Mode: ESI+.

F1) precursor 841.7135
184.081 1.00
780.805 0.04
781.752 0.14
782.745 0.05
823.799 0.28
Tentative composition C49H98N2O6P+. RT 1464 s.

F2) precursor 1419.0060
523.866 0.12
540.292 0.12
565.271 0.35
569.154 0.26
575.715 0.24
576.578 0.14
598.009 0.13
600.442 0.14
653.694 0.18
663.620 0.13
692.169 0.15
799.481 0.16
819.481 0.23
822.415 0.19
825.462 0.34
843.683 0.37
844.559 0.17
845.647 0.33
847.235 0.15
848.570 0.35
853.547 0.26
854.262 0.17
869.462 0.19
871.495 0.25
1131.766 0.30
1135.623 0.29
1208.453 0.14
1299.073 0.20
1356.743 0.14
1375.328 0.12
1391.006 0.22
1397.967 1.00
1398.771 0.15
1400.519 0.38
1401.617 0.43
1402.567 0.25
Tentative composition C77H146NO17P2+. This ion alone may not settle the call. Much of the strong signal is not assigned to this ion. RT 1497 s.

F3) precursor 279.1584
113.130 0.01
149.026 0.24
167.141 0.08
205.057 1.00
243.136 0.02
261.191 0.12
Tentative composition C16H23O4+. Much of the strong signal is not assigned to this ion. RT 1488 s.

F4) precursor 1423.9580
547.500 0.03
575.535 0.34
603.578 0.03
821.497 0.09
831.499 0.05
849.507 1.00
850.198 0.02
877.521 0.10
Tentative composition C77H142NaO17P2+. A better scan would help confirm this. Much of the strong signal is not assigned to this ion. RT 1498 s.

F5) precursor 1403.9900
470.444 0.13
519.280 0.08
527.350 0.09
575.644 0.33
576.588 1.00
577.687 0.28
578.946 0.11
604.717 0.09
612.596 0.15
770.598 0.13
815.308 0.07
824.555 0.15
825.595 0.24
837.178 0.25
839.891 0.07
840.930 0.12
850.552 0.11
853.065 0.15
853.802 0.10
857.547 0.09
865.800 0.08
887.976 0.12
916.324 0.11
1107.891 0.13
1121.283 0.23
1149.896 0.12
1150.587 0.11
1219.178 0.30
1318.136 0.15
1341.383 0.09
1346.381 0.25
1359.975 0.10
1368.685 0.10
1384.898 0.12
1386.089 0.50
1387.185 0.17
Tentative composition C75H146NaO17P2+. Much of the strong signal is not assigned to this ion. RT 1498 s.

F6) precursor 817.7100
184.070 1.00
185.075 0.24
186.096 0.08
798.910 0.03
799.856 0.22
Tentative composition C47H98N2O6P+. A better scan would help confirm this. RT 1462 s.

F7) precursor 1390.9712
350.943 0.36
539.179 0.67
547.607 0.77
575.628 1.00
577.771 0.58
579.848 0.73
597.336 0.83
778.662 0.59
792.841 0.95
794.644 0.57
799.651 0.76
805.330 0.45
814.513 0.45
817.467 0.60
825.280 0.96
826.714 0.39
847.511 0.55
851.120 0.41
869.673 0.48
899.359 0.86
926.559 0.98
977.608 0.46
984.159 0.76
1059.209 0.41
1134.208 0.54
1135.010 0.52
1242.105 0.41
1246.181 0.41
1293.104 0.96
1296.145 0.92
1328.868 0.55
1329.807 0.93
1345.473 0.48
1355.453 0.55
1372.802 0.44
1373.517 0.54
Tentative composition C75H142NO17P2+. This ion alone may not settle the call. Much of the strong signal is not assigned to this ion. RT 1470 s.

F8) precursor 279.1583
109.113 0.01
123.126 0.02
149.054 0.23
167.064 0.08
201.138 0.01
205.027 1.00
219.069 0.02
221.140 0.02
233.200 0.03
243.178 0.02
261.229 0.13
Composition C16H23O4+; not identified further. A better scan would help confirm this. Much of the strong signal is not assigned to this ion. RT 1465 s.

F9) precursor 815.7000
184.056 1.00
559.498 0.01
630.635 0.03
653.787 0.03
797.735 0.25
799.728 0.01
Composition C47H96N2O6P+; not identified further. A better scan would help confirm this. Much of the strong signal is not assigned to this ion. RT 1486 s.

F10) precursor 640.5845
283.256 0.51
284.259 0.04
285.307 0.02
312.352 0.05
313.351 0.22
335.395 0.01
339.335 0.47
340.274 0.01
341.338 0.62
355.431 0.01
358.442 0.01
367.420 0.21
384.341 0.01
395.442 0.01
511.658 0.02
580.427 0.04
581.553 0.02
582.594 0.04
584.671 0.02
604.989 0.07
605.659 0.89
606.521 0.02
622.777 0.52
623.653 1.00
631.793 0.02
Tentative composition C39H78NO5+. Much of the strong signal is not assigned to this ion. RT 1463 s.

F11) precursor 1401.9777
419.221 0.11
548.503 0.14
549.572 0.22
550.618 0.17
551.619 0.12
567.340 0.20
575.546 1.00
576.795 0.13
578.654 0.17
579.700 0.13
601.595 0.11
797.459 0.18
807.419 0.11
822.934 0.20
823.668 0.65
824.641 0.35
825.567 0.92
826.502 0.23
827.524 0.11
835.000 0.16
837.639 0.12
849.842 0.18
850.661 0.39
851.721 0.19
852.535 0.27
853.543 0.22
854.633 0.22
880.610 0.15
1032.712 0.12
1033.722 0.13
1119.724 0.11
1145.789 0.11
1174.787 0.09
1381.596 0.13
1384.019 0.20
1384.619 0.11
Tentative composition C77H143O17P2+. This ion alone may not settle the call. Much of the strong signal is not assigned to this ion. RT 1503 s.

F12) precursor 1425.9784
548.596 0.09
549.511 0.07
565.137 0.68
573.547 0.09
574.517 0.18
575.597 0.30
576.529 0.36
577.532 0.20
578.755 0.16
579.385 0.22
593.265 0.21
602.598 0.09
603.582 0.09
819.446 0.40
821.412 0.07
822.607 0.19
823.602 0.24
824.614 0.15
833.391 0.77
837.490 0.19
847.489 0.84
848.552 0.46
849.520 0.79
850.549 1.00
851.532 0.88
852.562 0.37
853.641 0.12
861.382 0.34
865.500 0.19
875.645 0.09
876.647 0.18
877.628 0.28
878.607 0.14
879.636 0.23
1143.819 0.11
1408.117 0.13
Tentative composition C77H144NaO17P2+. A better scan would help confirm this. Much of the strong signal is not assigned to this ion. RT 1483 s.

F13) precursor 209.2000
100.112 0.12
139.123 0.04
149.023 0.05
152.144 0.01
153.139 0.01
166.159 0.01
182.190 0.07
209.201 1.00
Ion C13H25N2+, likely [M+H]+ of C13H24N2; structure open. RT 1492 s.
Annotated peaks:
  100.112: C6H14N+
  139.123: C8H15N2+
  152.144: C10H18N+
  153.139: C9H17N2+
  166.159: C11H20N+
  182.190: C12H24N+
  209.201: C13H25N2+ (precursor)

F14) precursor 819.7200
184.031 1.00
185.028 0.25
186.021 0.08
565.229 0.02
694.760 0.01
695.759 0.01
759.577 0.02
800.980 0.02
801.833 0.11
Tentative composition C47H98N2O6P+. What was isolated is the M+2 isotope of that ion. RT 1484 s.

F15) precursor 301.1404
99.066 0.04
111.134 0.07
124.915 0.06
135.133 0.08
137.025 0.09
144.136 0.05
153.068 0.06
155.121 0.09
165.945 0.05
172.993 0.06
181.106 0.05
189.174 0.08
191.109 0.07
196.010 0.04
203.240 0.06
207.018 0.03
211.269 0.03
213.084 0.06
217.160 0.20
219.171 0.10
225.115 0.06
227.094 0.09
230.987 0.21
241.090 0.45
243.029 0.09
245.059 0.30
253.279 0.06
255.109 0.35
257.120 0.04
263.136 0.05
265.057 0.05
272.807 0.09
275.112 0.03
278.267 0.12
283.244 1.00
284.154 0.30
Tentative composition C16H22NaO4+. A better scan would help confirm this. Much of the strong signal is not assigned to this ion. RT 1483 s.

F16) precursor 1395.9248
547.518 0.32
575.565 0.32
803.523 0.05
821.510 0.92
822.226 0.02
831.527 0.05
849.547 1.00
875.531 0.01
Tentative composition C75H138NaO17P2+. A better scan would help confirm this. Much of the strong signal is not assigned to this ion. RT 1471 s.

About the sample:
Organism: Homo sapiens
Mass spectrometer: LTQ Orbitrap Velos
Method: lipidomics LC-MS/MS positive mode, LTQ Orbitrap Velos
Time: 72 h
Treatment: mock infection (no virus)
Material: hepatocarcinoma cell line cells
Extract: chloroform/methanol lipid phase (MPLEx)
Title: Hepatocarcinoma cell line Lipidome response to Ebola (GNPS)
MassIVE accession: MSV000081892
